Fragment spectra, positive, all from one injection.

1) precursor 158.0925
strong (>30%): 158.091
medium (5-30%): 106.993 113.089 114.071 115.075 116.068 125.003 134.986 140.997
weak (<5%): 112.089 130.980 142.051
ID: Best ion formula, uncertain: C6H12N3O2+. This scan alone may not settle the call. Elutes at 32 s.

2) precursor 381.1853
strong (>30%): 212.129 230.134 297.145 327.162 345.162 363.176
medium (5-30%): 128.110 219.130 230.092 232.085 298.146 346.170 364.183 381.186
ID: Best ion formula, uncertain: C15H29N2O9+. Elutes at 36 s.
Peak assignments: m/z 297.145 C14H21N2O5+; m/z 327.162 C13H27O9+; m/z 345.162 C15H25N2O7+; m/z 363.176 C15H27N2O8+; m/z 381.186 precursor

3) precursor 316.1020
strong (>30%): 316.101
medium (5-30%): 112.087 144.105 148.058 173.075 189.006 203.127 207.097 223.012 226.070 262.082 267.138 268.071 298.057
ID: Best ion formula, uncertain: C13H18NO8+. This scan alone may not settle the call. Elutes at 42 s.

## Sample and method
Sample origin: Homo sapiens
MS platform: maXis
Study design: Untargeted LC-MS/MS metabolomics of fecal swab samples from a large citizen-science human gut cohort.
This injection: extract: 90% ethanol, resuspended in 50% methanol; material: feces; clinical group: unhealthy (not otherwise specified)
Dataset: AmericanGut3K dataset
